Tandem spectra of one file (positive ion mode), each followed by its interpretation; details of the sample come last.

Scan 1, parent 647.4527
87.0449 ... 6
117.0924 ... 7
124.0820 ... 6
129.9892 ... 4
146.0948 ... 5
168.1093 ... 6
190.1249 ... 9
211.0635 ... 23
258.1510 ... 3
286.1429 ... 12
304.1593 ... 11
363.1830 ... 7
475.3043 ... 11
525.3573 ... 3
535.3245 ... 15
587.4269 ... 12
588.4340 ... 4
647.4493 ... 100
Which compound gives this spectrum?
The ion is C36H64NaO8+. This scan alone may not settle the call. Eluted at 6.7 min.

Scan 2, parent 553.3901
89.0603 ... 2
263.2019 ... 4
313.1478 ... 5
313.1803 ... 100 C15H30NaO3S+
314.1839 ... 21
315.1835 ... 5
553.3898 ... 41 precursor
Best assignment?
Ion C30H58NaO5S+, likely [M+Na]+ of C30H58O5S; structure open. Eluted at 6.7 min.
Ranked candidates for C30H58O5S [M+Na]+: 0.37 Didodecyl 3,3'-sulphinylbispropionate, CCCCCCCCCCCCOC(=O)CC[S+]([O-])CCC(=O)OCCCCCCCCCCCC | 0.63 not listed

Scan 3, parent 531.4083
77.0059 ... 6 C2H5OS+
83.0865 ... 3
85.1014 ... 13 C6H13+
90.9768 ... 21
97.1013 ... 7 C7H13+
105.0006 ... 100 C3H5O2S+
111.1171 ... 5 C8H15+
123.0114 ... 6 C3H7O3S+
158.9642 ... 15
226.9516 ... 13
345.2110 ... 6 C18H33O4S+
447.3558 ... 4
What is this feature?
Likely CCCCCCCCCCCCOC(=O)CCSCCC(=O)OCCCCCCC(O)CCCCC or a close isomer (C30H58O5S, [M+H]+). Eluted at 6.7 min.
Ranked candidates for C30H58O5S [M+H]+: 0.20 Didodecyl 3,3'-sulphinylbispropionate, CCCCCCCCCCCCOC(=O)CC[S+]([O-])CCC(=O)OCCCCCCCCCCCC | 0.07 CCCCCCCCCCCCOC(=O)CCSCC(O)C(=O)OCCCCCCCCCCCC | 0.06 CCCCCCCCCCCCOC(=O)CCSCCC(=O)OCCCCCCCCCCCCO (in silico) | 0.05 CCCCCCCCCCCCOC(=O)CCSCCC(=O)OCCCCCCC(O)CCCCC | 0.62 not listed

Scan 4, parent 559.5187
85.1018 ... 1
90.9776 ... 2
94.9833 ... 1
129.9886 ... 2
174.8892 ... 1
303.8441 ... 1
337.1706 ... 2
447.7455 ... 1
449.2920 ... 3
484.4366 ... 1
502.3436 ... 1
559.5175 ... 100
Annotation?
Best ion formula, uncertain: C36H67N2O2+. This scan alone may not settle the call. Eluted at 6.7 min.

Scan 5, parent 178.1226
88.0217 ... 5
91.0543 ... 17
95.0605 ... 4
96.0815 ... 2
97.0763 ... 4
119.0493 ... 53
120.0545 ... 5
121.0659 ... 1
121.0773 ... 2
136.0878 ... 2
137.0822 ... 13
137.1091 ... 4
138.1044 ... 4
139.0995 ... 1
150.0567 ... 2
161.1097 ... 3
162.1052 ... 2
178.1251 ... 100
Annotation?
Tentative formulas, best first: C11H16NO+ (41% of fragment height). Neutral losses: C3H9N to 119.0493. Eluted at 6.7 min.

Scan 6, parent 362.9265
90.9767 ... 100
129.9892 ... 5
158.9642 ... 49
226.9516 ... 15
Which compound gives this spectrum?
Probably not a sample metabolite as such: salt cluster ion, C5H5O10Na6+. Eluted at 6.8 min.

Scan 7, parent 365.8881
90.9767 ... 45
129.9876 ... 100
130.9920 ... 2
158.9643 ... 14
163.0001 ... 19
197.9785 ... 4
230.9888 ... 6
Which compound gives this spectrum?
Reads as inorganic or metal-containing ion. Eluted at 6.8 min.

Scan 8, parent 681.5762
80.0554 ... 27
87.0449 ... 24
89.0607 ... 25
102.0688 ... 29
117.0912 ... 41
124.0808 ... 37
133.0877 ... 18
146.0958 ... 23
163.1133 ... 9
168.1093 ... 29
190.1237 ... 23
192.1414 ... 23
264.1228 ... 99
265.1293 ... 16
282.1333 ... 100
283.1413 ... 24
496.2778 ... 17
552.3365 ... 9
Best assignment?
Not annotated. Eluted at 6.8 min.

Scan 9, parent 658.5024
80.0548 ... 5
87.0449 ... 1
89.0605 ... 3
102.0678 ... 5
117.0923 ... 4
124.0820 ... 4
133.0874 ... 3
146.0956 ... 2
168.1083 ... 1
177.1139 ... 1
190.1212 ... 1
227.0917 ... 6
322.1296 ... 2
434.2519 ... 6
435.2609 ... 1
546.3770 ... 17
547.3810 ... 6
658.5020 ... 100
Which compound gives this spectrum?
Unassigned. Eluted at 6.8 min.

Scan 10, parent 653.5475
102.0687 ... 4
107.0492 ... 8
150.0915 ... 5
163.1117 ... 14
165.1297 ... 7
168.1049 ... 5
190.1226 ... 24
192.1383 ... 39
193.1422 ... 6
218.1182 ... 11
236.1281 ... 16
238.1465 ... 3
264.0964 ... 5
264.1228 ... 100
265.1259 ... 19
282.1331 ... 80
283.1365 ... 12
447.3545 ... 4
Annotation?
No annotation. Eluted at 6.8 min.

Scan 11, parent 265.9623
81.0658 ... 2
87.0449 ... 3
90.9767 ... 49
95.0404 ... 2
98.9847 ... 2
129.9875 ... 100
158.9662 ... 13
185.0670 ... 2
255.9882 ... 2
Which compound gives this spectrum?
Reads as inorganic or metal-containing ion. Eluted at 6.8 min.

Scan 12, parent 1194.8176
83.0492 ... 10 C5H7O+
107.0491 ... 22 C7H7O+ hydroxybenzyl
149.0597 ... 11 C9H9O2+
163.1117 ... 39 C11H15O+
205.1223 ... 11 C13H17O2+
219.1743 ... 100 C15H23O+ (*Cc1cc(C(C)(C)C)c(O)c(C(C)(C)C)c1)
220.1776 ... 14
415.1748 ... 10 C23H27O7+
563.2274 ... 47
564.2307 ... 15
619.2897 ... 21
620.2932 ... 8
675.3522 ... 18 C40H51O9+
676.3558 ... 8
729.2902 ... 13 C41H45O12+
730.2934 ... 6
731.4147 ... 16 C44H59O9+
732.4182 ... 8
Identity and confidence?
Likely Antioxidant 1010, CC(C)(C)c1cc(CCC(=O)OCC(COC(=O)CCc2cc(C(C)(C)C)c(O)c(C(C)(C)C)c2)(COC(=O)CCc2cc(C(C)(C)C)c(O)c(C(C)(C)C)c2)COC(=O)CCc2cc(C(C)(C)C)c(O)c(C(C)(C)C)c2)cc(C(C)(C)C)c1O (C73H108O12, [M+NH4]+). Eluted at 6.8 min.
Ranked candidates for C73H108O12 [M+NH4]+: 0.84 Antioxidant 1010, CC(C)(C)c1cc(CCC(=O)OCC(COC(=O)CCc2cc(C(C)(C)C)c(O)c(C(C)(C)C)c2)(COC(=O)CCc2cc(C(C)(C)C)c(O)c(C(C)(C)C)c2)COC(=O)CCc2cc(C(C)(C)C)c(O)c(C(C)(C)C)c2)cc(C(C)(C)C)c1O | 0.16 not listed

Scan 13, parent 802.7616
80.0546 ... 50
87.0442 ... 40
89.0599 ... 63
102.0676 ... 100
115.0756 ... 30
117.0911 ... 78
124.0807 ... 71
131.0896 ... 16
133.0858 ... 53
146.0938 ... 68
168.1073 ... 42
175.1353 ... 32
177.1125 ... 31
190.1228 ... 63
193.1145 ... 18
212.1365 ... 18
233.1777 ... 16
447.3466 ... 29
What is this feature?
Unknown. Eluted at 6.8 min.

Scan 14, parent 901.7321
81.0701 ... 26 C6H9+
87.0449 ... 12 C4H7O2+
89.0607 ... 14
95.0857 ... 22 C7H11+
102.0676 ... 15
109.1023 ... 10
115.0764 ... 10 C6H11O2+
117.0914 ... 18 C6H13O2+
124.0821 ... 10
133.0877 ... 10
146.0956 ... 15
168.1090 ... 12
226.9555 ... 10
447.3561 ... 11
599.5139 ... 9
621.4912 ... 27 C41H65O4+
622.5015 ... 11
901.7263 ... 100 precursor
What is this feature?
Best ion formula, uncertain: C59H97O6+. This scan alone may not settle the call. Eluted at 6.9 min.

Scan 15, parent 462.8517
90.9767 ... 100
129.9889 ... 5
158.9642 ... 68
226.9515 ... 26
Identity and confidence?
Probably not a sample metabolite as such: salt cluster ion, C4H8O10Cl2Na6K+. Eluted at 6.9 min.

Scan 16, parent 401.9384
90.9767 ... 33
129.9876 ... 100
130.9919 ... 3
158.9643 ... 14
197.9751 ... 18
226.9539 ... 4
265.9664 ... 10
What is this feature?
Reads as inorganic or metal-containing ion. Eluted at 6.9 min.

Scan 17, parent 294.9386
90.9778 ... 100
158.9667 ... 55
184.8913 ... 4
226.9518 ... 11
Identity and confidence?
Reads as inorganic or metal-containing ion. Eluted at 7.0 min.

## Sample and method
Organism: Zea mays
Mass spectrometer: Q-Exactive
Preparation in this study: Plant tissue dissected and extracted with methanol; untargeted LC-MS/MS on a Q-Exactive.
Extract: methanol
Material: corn plant tissue
Treatment: untreated control
Study: Corn-Bacillus Interaction V
